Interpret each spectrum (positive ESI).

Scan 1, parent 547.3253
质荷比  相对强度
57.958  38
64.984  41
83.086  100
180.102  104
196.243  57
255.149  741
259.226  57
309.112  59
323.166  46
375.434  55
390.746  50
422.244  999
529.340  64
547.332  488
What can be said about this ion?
Tentative composition C32H43N4O4+. This scan alone may not settle the call. RT = 4.2 min.
Annotated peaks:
  m/z 83.086 C6H11+
  m/z 180.102 C10H14NO2+
  m/z 255.149 C16H19N2O+
  m/z 259.226 C15H31O3+
  m/z 422.244 C25H32N3O3+ (loss of C7H11NO)
  m/z 547.332 C32H43N4O4+ precursor

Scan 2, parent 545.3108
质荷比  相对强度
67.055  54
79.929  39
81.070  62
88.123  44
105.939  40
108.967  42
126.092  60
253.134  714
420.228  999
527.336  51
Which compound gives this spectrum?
Tentative composition C32H41N4O4+. This scan alone may not settle the call. RT = 4.3 min.
Annotated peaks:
  m/z 67.055 C5H7+
  m/z 81.070 C6H9+
  m/z 126.092 C7H12NO+
  m/z 253.134 C16H17N2O+
  m/z 420.228 C25H30N3O3+ (loss of C7H11NO)

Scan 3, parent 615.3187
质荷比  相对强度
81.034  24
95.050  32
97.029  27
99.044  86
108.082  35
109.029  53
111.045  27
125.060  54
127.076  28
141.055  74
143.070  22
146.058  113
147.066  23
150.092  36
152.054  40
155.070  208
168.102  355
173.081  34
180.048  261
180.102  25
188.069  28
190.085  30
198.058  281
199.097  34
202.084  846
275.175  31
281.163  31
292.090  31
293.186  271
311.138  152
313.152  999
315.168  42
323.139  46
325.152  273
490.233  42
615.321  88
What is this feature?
Tentatively Urobilinogen, CCC1=C(C)C(Cc2[nH]c(Cc3[nH]c(CC4NC(=O)C(C)=C4CC)c(C)c3CCC(=O)O)c(CCC(=O)O)c2C)NC1=O (C33H44N4O6, [M+Na]+). RT = 4.3 min.
Annotated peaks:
  m/z 99.044 C5H7O2+
  m/z 109.029 C6H5O2+
  m/z 125.060 C7H9O2+
  m/z 141.055 C7H9O3+
  m/z 146.058 C7H9NNaO+
  m/z 155.070 C8H11O3+
  m/z 168.102 C9H14NO2+
  m/z 202.084 C10H13NNaO2+
  m/z 293.186 C16H25N2O3+
  m/z 311.138 C16H20N2NaO3+
  m/z 323.139 C19H19N2O3+
  m/z 615.321 C33H44N4NaO6+ precursor
Structure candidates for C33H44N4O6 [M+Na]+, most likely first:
  0.51 Urobilinogen, CCC1=C(C)C(Cc2[nH]c(Cc3[nH]c(CC4NC(=O)C(C)=C4CC)c(C)c3CCC(=O)O)c(CCC(=O)O)c2C)NC1=O
  0.07 CCC1=C(C)C(Cc2[nH]c(Cc3[nH]c(CC4NC(=O)C(CC)=C4C)c(C)c3CCC(=O)O)c(CCC(=O)O)c2C)NC1=O
  0.42 none of these

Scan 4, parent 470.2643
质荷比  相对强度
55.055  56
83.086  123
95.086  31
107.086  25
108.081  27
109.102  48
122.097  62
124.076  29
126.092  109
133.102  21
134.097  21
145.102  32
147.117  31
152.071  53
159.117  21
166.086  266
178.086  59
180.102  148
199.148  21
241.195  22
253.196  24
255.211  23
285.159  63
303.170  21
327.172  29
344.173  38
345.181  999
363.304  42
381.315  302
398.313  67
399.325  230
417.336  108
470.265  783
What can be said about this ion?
Low-mass fragments fit 152.071 C8H10NO2+, 126.092 C7H12NO+, 122.097 C8H12N+, 83.086 C6H11+. RT = 4.4 min

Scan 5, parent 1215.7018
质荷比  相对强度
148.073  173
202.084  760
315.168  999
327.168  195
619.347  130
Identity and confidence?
Tentative composition C66H96N8NaO12+. RT = 4.4 min.
Annotated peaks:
  m/z 148.073 C7H11NNaO+
Structure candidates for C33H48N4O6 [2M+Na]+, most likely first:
  0.30 Stercobilinogen, CCC1C(=O)NC(Cc2[nH]c(Cc3[nH]c(CC4NC(=O)C(C)C4CC)c(C)c3CCC(=O)O)c(CCC(=O)O)c2C)C1C
  0.70 none of these

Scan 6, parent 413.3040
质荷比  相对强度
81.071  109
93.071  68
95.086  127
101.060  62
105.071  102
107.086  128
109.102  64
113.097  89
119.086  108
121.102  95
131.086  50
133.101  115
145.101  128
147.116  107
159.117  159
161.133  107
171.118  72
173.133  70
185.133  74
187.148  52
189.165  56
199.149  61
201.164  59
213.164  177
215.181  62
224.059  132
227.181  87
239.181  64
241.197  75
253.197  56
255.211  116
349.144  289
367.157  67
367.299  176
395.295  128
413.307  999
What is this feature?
The ion is C27H41O3+. RT = 4.4 min.
Annotated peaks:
  m/z 81.071 C6H9+
  m/z 93.071 C7H9+
  m/z 95.086 C7H11+
  m/z 101.060 C5H9O2+
  m/z 105.071 C8H9+
  m/z 107.086 C8H11+
  m/z 109.102 C8H13+
  m/z 113.097 C7H13O+
  m/z 119.086 C9H11+
  m/z 121.102 C9H13+
  m/z 131.086 C10H11+
  m/z 133.101 C10H13+
  m/z 145.101 C11H13+
  m/z 147.116 C11H15+
  m/z 159.117 C12H15+
  m/z 161.133 C12H17+
  m/z 171.118 C13H15+
  m/z 173.133 C13H17+
  m/z 185.133 C14H17+
  m/z 187.148 C14H19+
  m/z 189.165 C14H21+
  m/z 199.149 C15H19+
  m/z 201.164 C15H21+
  m/z 213.164 C16H21+
  m/z 215.181 C16H23+ (loss of C11H18O3)
  m/z 253.197 C19H25+ (loss of C8H16O3)
  m/z 255.211 C19H27+ (loss of C8H14O3)
  m/z 367.299 C26H39O+ (loss of CH2O2)
  m/z 395.295 C27H39O2+ (loss of H2O)
  m/z 413.307 C27H41O3+ precursor

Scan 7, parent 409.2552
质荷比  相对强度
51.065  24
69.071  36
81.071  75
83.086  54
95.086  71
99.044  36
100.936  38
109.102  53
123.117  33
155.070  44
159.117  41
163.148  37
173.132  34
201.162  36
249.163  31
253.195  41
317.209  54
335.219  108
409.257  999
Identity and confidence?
Low-mass fragments fit 163.148 C12H19+, 159.117 C12H15+, 123.117 C9H15+, 109.102 C8H13+, 99.044 C5H7O2+, 95.086 C7H11+, 83.086 C6H11+, 81.071 C6H9+, 69.071 C5H9+. Formula candidates: C21H38NaO6+ 0.10. RT = 4.5 min

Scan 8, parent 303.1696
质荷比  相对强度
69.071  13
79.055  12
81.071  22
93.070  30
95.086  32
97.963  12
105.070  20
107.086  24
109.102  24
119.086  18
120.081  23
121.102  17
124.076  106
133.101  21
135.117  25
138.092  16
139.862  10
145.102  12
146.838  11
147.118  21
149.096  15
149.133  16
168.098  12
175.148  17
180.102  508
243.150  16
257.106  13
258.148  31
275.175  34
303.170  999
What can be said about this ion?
Tentative composition C17H23N2O3+. RT = 4.6 min.
Annotated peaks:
  m/z 81.071 C6H9+
  m/z 93.070 C7H9+
  m/z 95.086 C7H11+
  m/z 107.086 C8H11+ (loss of C9H12N2O3)
  m/z 109.102 C8H13+ (loss of C9H10N2O3)
  m/z 120.081 C8H10N+ (loss of C9H13NO3)
  m/z 124.076 C7H10NO+ (loss of C10H13NO2)
  m/z 133.101 C10H13+ (loss of C7H10N2O3)
  m/z 135.117 C10H15+ (loss of C7H8N2O3)
  m/z 147.118 C11H15+ (loss of C6H8N2O3)
  m/z 180.102 C10H14NO2+ (loss of C7H9NO)
  m/z 275.175 C16H23N2O2+ (loss of CO)
  m/z 303.170 C17H23N2O3+ precursor

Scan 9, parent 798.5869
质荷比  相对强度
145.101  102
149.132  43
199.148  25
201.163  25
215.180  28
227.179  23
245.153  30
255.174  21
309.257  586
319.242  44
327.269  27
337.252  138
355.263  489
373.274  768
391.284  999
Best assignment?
[2M+NH4]+ of C24H38O4; probably 12-Ketolithocholic acid, CC(CCC(=O)O)C1CCC2C3CCC4CC(O)CCC4(C)C3CC(=O)C12C or a near isomer. Likely class: Steroids and steroid derivatives. Another ion of the same compound would help confirm this. RT = 4.6 min.
Annotated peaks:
  m/z 145.101 C11H13+
  m/z 149.132 C11H17+
  m/z 309.257 C23H33+
  m/z 319.242 C24H31+
  m/z 337.252 C24H33O+
  m/z 355.263 C24H35O2+
  m/z 373.274 C24H37O3+
  m/z 391.284 C24H39O4+

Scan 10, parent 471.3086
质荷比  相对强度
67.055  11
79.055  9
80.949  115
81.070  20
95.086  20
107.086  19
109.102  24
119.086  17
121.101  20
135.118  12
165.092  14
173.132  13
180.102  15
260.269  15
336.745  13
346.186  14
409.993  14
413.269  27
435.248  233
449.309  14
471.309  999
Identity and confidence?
The ion is C27H44NaO5+. Another ion of the same compound would help confirm this. RT = 4.6 min

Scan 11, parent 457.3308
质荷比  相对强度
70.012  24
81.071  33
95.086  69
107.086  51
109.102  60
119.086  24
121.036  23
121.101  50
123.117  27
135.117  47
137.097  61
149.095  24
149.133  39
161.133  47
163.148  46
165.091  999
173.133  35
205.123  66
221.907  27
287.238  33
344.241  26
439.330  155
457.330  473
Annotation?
Likely formula C29H44O4 ([M+H]+, ion C29H45O4+). Likely class: Prenol lipids. RT = 4.7 min.
Annotated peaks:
  m/z 95.086 C7H11+
  m/z 107.086 C8H11+
  m/z 109.102 C8H13+
  m/z 121.101 C9H13+
  m/z 135.117 C10H15+
  m/z 137.097 C9H13O+
  m/z 161.133 C12H17+
  m/z 163.148 C12H19+
  m/z 165.091 C10H13O2+
  m/z 205.123 C13H17O2+
  m/z 457.330 C29H45O4+ precursor
Structure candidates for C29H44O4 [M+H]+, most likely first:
  0.22 CC(=CCCC(C)=CCCC1(C)CCc2c(C)c(O)c(C)c(C)c2O1)CCC=C(CO)CO
  0.07 CC(=CCCC1(C)CCc2c(C)c(O)c(C)c(C)c2O1)CCC=C(C)CCCC(C)C(=O)O (in silico)
  0.71 none of these

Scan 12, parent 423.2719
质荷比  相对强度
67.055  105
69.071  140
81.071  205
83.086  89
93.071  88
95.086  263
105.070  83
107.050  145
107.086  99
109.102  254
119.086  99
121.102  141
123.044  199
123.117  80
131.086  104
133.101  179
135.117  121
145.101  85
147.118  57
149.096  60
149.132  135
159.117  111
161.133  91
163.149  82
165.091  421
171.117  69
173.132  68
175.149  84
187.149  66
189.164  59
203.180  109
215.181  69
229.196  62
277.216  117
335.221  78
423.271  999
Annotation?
Low-mass fragments fit 173.132 C13H17+, 171.117 C13H15+, 163.149 C12H19+, 161.133 C12H17+, 159.117 C12H15+, 149.132 C11H17+, 149.096 C10H13O+, 147.118 C11H15+, 145.101 C11H13+, 135.117 C10H15+, 133.101 C10H13+, 131.086 C10H11+, 123.117 C9H15+, 123.044 C7H7O2+, 121.102 C9H13+, 119.086 C9H11+, 109.102 C8H13+, 107.086 C8H11+, 107.050 C7H7O+, 105.070 C8H9+, 95.086 C7H11+, 93.071 C7H9+, 83.086 C6H11+, 81.071 C6H9+, 69.071 C5H9+, 67.055 C5H7+. Formula candidates: C22H40NaO6+ 0.11. RT = 4.7 min

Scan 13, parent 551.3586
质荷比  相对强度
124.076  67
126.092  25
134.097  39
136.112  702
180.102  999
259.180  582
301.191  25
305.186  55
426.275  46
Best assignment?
Low-mass fragments fit 136.112 C9H14N+, 124.076 C7H10NO+. Formula candidates: C32H47N4O4+ 0.23. RT = 4.8 min

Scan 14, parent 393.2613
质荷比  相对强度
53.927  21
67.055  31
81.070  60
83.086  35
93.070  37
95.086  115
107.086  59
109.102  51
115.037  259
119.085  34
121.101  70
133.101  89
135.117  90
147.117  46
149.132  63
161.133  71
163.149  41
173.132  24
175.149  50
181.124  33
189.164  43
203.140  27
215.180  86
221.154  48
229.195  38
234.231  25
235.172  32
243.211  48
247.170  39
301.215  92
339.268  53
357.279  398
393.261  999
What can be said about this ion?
Tentative composition C21H38NaO5+. This scan alone may not settle the call. RT = 5.0 min.
Annotated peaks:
  m/z 67.055 C5H7+
  m/z 81.070 C6H9+
  m/z 83.086 C6H11+
  m/z 93.070 C7H9+
  m/z 95.086 C7H11+
  m/z 107.086 C8H11+
  m/z 109.102 C8H13+
  m/z 115.037 C3H8NaO3+
  m/z 119.085 C9H11+
  m/z 121.101 C9H13+
  m/z 133.101 C10H13+
  m/z 135.117 C10H15+
  m/z 147.117 C11H15+
  m/z 149.132 C11H17+
  m/z 161.133 C12H17+
  m/z 163.149 C12H19+
  m/z 173.132 C13H17+
  m/z 175.149 C13H19+
  m/z 181.124 C11H17O2+
  m/z 189.164 C14H21+
  m/z 203.140 C12H20NaO+ (loss of C9H18O4)
  m/z 215.180 C16H23+ (loss of C5H15NaO5)
  m/z 221.154 C14H21O2+ (loss of C7H17NaO3)
  m/z 243.211 C18H27+ (loss of C3H11NaO5)
  m/z 301.215 C18H30NaO2+ (loss of C3H8O3)
  m/z 393.261 C21H38NaO5+ precursor
Structure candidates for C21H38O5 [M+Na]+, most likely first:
  0.05 1,4r-diacetoxy-2r-hydroxy-n-heptadeca-16-ene, C=CCCCCCCCCCCCC(CC(O)COC(C)=O)OC(C)=O
  0.03 1,2r-diacetoxy-4r-hydroxy-n-heptadeca-16-ene, C=CCCCCCCCCCCCC(O)CC(COC(C)=O)OC(C)=O
  0.92 none of these

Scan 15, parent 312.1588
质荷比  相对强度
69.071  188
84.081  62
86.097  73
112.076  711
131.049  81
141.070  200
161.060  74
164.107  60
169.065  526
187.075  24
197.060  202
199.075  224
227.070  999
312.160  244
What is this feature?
[M+H]+ of C19H21NO3, probably Piperettine, O=C(C=CC=CC=Cc1ccc2c(c1)OCO2)N1CCCCC1. RT = 5.0 min.
Annotated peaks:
  m/z 69.071 C5H9+
  m/z 84.081 C5H10N+ tetrahydropyridinium (piperidine type)
  m/z 86.097 C5H12N+ from *N1CCCCC1
  m/z 112.076 C6H10NO+ from *C(=O)N1CCCCC1
  m/z 131.049 C9H7O+ (loss of C10H15NO2)
  m/z 141.070 C11H9+ (loss of C8H13NO3)
  m/z 161.060 C10H9O2+ (loss of C9H13NO)
  m/z 164.107 C10H14NO+ from *C=CC=CC(=O)N1CCCCC1
  m/z 169.065 C12H9O+ (loss of C7H13NO2)
  m/z 197.060 C13H9O2+ (loss of C6H13NO)
  m/z 199.075 C13H11O2+ from *C=CC=CC=Cc1ccc2c(c1)OCO2
  m/z 227.070 C14H11O3+ from *C(=O)C=CC=CC=Cc1ccc2c(c1)OCO2
  m/z 312.160 C19H22NO3+ precursor
Structure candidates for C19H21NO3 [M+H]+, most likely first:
  0.72 Piperettine, O=C(C=CC=CC=Cc1ccc2c(c1)OCO2)N1CCCCC1
  0.28 none of these

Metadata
Organism: Homo sapiens
Mass spectrometer: Q Exactive
Study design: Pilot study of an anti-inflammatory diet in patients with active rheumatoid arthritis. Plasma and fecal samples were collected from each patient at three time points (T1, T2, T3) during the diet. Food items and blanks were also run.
Sample metadata: time: visit T1; treatment: anti-inflammatory diet; material: feces; extract: methanol-water (1:1); clinical group: rheumatoid arthritis; method: C18 reverse phase, ESI positive, Q Exactive
Title: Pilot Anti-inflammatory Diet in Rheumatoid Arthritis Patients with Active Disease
